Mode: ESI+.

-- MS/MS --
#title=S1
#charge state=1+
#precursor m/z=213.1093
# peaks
213.109=100(precursor)  107.086=45(C8H11+)
109.065=33(C7H9O+)  125.096=32
167.072=30  95.050=23(C6H7O+)
155.070=21  99.045=20(C5H7O2+)
151.075=18  116.072=15
125.060=15(C7H9O2+ (C2H9NaO2 lost))  97.065=15(C6H9O+)
137.060=15  153.054=14
195.066=14  81.070=14(C6H9+)
123.080=13(C8H11O+ (CH7NaO3 lost))  195.103=13
83.050=13(C5H7O+)  89.060=12(C4H9O2+)
135.081=12(C9H11O+ (H7NaO3 lost))  127.076=11(C7H11O2+ (C2H7NaO2 lost))
179.070=11  149.062=11
111.044=11(C6H7O2+)  97.029=11(C5H5O2+)
153.093=10  121.065=10(C8H9O+ (CH9NaO3 lost))
93.070=10(C7H9+)  95.086=10(C7H11+)
168.068=10  169.086=9
79.055=9(C6H7+)  111.082=9
113.964=9  177.057=8
-> Ion formula probably C9H18NaO4+. This spectrum alone may not be enough to confirm it. Retention 0.7 min.

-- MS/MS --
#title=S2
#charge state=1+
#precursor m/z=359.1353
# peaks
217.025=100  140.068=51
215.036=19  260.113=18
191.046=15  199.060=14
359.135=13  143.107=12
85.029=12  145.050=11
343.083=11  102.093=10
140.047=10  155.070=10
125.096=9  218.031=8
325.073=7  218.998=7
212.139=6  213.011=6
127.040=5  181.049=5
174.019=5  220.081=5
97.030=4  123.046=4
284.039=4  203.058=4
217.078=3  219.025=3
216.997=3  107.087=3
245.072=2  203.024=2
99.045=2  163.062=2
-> Low-mass fragments fit 155.070 C8H11O3+, 143.107 C8H15O2+, 85.029 C4H5O2+. Retention 1.0 min.

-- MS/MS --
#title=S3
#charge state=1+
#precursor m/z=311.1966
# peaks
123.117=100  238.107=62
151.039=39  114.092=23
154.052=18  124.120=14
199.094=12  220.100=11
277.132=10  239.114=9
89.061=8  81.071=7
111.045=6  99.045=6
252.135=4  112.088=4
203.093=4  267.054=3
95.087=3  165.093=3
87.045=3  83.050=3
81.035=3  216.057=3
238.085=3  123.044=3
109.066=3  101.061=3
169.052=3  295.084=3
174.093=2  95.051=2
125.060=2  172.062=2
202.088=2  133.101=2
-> Low-mass fragments fit 123.117 C9H15+, 114.092 C6H12NO+. Formula candidates: C16H27N2O4+ (score 0.28, explains 46%). Retention 1.2 min.

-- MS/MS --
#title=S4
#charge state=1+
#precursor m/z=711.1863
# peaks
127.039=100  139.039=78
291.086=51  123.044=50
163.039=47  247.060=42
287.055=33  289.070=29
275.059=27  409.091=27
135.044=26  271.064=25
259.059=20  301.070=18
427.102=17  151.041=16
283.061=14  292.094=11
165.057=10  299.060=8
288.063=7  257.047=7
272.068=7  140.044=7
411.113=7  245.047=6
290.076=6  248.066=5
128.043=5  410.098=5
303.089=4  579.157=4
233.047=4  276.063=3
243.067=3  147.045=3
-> Low-mass fragments fit 139.039 C7H7O3+, 127.039 C6H7O3+, 123.044 C7H7O2+. Retention 1.6 min.

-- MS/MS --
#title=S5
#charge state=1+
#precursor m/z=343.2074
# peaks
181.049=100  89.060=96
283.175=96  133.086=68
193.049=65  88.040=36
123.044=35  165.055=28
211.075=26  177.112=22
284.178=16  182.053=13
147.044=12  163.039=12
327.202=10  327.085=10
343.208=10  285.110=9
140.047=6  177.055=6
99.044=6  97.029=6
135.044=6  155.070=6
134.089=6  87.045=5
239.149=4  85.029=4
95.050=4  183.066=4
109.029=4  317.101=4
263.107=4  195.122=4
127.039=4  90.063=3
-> Low-mass fragments fit 123.044 C7H7O2+, 99.044 C5H7O2+, 97.029 C5H5O2+, 89.060 C4H9O2+, 88.040 C3H6NO2+. Retention 1.8 min.

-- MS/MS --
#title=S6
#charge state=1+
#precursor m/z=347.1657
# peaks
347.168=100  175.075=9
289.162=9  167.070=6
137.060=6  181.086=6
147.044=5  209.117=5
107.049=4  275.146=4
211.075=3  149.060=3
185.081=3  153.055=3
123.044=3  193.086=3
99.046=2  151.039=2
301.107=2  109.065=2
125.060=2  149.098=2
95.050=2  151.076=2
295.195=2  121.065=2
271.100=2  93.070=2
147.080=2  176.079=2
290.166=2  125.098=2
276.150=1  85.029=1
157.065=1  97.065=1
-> Low-mass fragments fit 153.055 C8H9O3+, 151.076 C9H11O2+, 125.060 C7H9O2+, 123.044 C7H7O2+, 121.065 C8H9O+, 109.065 C7H9O+, 107.049 C7H7O+, 97.065 C6H9O+, 95.050 C6H7O+, 93.070 C7H9+, 85.029 C4H5O2+. Retention 2.2 min.

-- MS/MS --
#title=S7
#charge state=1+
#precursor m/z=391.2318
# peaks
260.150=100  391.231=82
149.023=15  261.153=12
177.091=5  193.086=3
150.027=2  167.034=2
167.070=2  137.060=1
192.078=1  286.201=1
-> Ion formula probably C17H36NaO8+. This ion alone may not settle the call. Retention 2.5 min.

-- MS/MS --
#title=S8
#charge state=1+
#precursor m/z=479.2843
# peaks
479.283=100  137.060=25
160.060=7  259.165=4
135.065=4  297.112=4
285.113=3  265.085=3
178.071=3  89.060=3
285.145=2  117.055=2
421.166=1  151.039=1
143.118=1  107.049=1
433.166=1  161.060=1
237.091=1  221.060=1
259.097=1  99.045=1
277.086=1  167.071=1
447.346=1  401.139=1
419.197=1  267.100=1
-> Low-mass fragments fit 135.065 C5H11O4+, 117.055 C5H9O3+, 89.060 C4H9O2+. Retention 2.7 min.

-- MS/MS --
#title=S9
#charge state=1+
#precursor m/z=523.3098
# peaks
523.310=100(precursor)  181.049=11(C9H9O4+)
331.154=6  151.075=4(C9H11O2+)
160.060=4  287.128=4
137.060=3(C8H9O2+)  313.143=2
178.071=2  189.091=2(C12H13O2+)
85.029=2(C4H5O2+)  163.075=2(C10H11O2+)
177.091=1(C11H13O2+)  89.060=1(C4H9O2+)
129.055=1(C6H9O3+)  135.065=1(C5H11O4+)
332.163=1  255.105=1
285.116=1  285.149=1(C18H21O3+)
175.078=1  227.111=1
325.093=1  199.060=1(C9H11O5+)
155.072=1  288.131=1
149.060=1(C9H9O2+)
-> C23H48NaO11+; most likely C23H48O11 as [M+Na]+. No structure assigned. Likely class: Organooxygen compounds. This ion alone may not settle the call. Retention 2.8 min.

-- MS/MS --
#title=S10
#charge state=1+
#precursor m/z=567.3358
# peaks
567.335=100(precursor)  181.049=12(C9H9O4+)
182.053=1  89.060=1(C4H9O2+)
184.073=1(C9H12O4+•)  269.136=1
207.138=1(C13H19O2+)  199.063=1
137.060=1(C8H9O2+)  149.096=1(C10H13O+)
343.103=1  95.050=1(C6H7O+)
165.091=1(C10H13O2+)  351.221=1
87.046=1  133.088=1
123.082=1  109.066=1
155.072=1  160.062=1
167.072=1
-> C25H52NaO12+; most likely C25H52O12 as [M+Na]+. No structure assigned. Likely class: Organooxygen compounds. This ion alone may not settle the call. Retention 3.0 min.

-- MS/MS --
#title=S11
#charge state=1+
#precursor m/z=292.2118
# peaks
99.044=100(C5H7O2+)  123.081=76(C8H11O+)
107.086=74(C8H11+)  130.086=70(C6H12NO2+)
125.096=70  127.112=63(C8H15O+)
147.117=63(C11H15+)  109.101=58(C8H13+)
95.086=53(C7H11+)  93.070=48(C7H9+)
149.098=47  109.065=47(C7H9O+)
153.091=46(C9H13O2+)  133.101=46
135.117=45(C10H15+)  155.106=44(C9H15O2+)
119.086=43(C9H11+)  135.080=43(C9H11O+)
165.127=40(C11H17O+)  81.070=39(C6H9+)
275.205=37  105.070=36(C8H9+)
175.148=34(C13H19+)  137.096=31(C9H13O+)
121.101=30(C9H13+)  159.117=28(C12H15+)
85.065=26(C5H9O+)  257.190=26
211.136=25  145.101=24(C11H13+)
193.122=23(C12H17O2+ (C2H13NO3 lost))  171.117=22
95.050=22(C6H7O+)  199.148=21
111.081=21(C7H11O+)  165.091=21
-> Ion formula probably C14H30NO5+. This ion alone may not settle the call. Retention 3.0 min.

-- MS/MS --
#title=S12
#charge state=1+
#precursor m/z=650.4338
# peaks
89.060=100(C4H9O2+)  133.086=70
103.076=54(C5H11O2+)  87.045=23(C4H7O2+)
147.101=22(C7H15O3+)  177.112=20(C8H17O4+)
131.070=6(C6H11O3+)  134.091=5
117.091=5(C6H13O2+)  90.063=4
181.049=4(C9H9O4+)  191.127=4
221.138=4  175.097=4
104.079=3  405.195=3
129.091=3  101.061=3
447.354=2  269.141=2
650.439=2(precursor)  95.050=2
107.072=2  85.066=2
99.045=2  178.118=2
283.178=2  219.126=2
113.061=2  165.093=2
161.118=1  81.034=1
131.108=1
-> C29H64NO14+; most likely C29H60O14 as [M+NH4]+. No structure assigned. Retention 3.0 min.
Ranked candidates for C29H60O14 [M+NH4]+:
- 0.30 CCOCCOCCOCCOCCOCCOCCOCCOCCOCCOCCOCCOCCOCCOC
- 0.70 something else

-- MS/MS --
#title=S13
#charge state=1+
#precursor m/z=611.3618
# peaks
611.361=100(precursor)  151.039=43(C8H7O3+)
265.143=13(C15H21O4+)  212.070=7
313.091=6  195.043=6(C13H7O2+)
169.050=6(C8H9O4+)  295.081=2
169.064=2(C12H9O+)  111.044=2(C6H7O2+)
184.073=2  193.085=2(C11H13O3+)
152.043=2  125.060=2(C7H9O2+)
247.132=2  89.060=2
266.148=1  181.050=1
255.170=1  87.056=1
139.039=1  81.034=1
269.136=1  123.044=1
215.127=1  314.095=1
207.138=1  97.029=1
95.049=1  365.194=1
149.096=1  217.123=1
447.347=1  109.028=1
99.045=1  107.086=1
-> Ion formula probably C27H56NaO13+. This ion alone may not settle the call. Retention 3.0 min.

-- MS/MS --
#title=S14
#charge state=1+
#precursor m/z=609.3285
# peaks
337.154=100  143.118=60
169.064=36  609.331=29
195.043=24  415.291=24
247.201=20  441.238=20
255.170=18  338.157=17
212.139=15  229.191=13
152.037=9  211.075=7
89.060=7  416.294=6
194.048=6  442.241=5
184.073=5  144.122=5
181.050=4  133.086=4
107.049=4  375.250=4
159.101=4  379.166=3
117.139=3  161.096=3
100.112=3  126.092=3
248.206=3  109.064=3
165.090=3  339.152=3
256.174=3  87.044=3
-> Low-mass fragments fit 143.118 C7H15N2O+, 89.060 C4H9O2+. Formula candidates: C33H45N4O7+ (score 0.16, explains 92%). Retention 3.2 min.

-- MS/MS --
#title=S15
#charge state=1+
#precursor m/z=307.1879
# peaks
83.086=100(C6H11+)  272.149=88
128.071=45  101.096=43(C6H13O+)
162.112=34  111.044=30(C6H7O2+)
107.049=26(C7H7O+)  129.055=25(C6H9O3+)
273.151=22  101.060=21(C5H9O2+)
131.049=20(C9H7O+)  99.044=20(C5H7O2+)
147.065=18(C6H11O4+)  211.132=15(C12H19O3+ (C4H9NaO lost))
229.142=15  173.096=13
144.102=12  109.065=12(C7H9O+)
135.080=12(C9H11O+)  187.112=11(C13H15O+)
107.086=11(C8H11+)  163.112=11(C11H15O+)
109.101=11(C8H13+)  123.081=10(C8H11O+)
291.195=10  81.070=10(C6H9+)
273.184=10  95.050=9(C6H7O+)
121.101=9(C9H13+)  147.117=9(C11H15+)
95.086=9(C7H11+)  100.076=9
115.075=9(C6H11O2+)  137.096=9(C9H13O+)
125.096=9  147.080=8(C10H11O+)
-> Ion formula probably C16H28NaO4+. This spectrum alone may not be enough to confirm it. Retention 3.2 min.

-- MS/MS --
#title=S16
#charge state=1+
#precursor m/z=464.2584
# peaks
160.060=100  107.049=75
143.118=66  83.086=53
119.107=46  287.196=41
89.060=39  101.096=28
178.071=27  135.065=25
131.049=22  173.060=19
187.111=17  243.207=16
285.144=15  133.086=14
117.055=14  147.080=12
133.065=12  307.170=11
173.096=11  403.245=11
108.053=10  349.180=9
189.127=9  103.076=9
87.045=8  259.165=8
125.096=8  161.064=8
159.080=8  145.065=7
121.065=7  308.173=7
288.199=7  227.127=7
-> Low-mass fragments fit 143.118 C7H15N2O+, 121.065 C8H9O+, 119.107 C6H15O2+, 117.055 C5H9O3+, 107.049 C7H7O+, 103.076 C5H11O2+, 101.096 C6H13O+, 89.060 C4H9O2+, 87.045 C4H7O2+, 83.086 C6H11+. Retention 3.3 min.

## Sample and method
Listed for the study as a whole: Homo sapiens, environmental samples
Instrument: Orbitrap (Q-Exactive)
Study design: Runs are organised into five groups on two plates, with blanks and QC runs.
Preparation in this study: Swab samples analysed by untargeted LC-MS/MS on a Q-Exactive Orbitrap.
Material: swab
